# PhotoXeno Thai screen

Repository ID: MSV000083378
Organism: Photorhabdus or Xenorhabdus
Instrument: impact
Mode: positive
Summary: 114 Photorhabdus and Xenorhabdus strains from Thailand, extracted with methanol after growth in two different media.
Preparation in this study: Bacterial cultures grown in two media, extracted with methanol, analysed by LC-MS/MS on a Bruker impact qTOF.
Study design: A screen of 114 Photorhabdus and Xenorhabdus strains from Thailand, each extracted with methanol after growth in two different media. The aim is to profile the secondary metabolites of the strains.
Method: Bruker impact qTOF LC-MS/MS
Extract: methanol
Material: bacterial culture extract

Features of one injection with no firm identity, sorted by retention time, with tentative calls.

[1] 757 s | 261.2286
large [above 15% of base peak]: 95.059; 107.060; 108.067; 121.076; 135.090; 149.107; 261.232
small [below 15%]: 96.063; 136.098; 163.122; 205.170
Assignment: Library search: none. Candidate ion formulas, none certain: C17H29N2+ 0.26.

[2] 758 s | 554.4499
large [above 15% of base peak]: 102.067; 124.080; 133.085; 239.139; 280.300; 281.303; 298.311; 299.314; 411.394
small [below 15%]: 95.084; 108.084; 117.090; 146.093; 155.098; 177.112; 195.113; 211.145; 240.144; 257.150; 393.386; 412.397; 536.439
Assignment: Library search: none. Candidate ion formulas, none certain: C31H60N3O5+ 0.47.

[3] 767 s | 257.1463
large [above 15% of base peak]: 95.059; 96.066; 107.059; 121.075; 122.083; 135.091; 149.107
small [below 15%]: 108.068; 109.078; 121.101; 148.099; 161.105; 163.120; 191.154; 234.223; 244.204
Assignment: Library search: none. Candidate ion formulas, none certain: C12H21N2O4+ 0.17.

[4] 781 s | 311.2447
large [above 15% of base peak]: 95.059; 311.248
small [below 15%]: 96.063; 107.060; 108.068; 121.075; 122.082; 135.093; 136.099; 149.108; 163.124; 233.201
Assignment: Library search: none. Candidate ion formulas, none certain: C21H31N2+ 0.86. The first would be C21H30N2 as [M+H]+. Assuming C21H31N2+: fragments: 233.201 C15H25N2+, 163.124 C10H15N2+, 149.108 C9H13N2+, 135.093 C8H11N2+, 121.075 C7H9N2+, 107.060 C6H7N2+, 95.059 C5H7N2+.
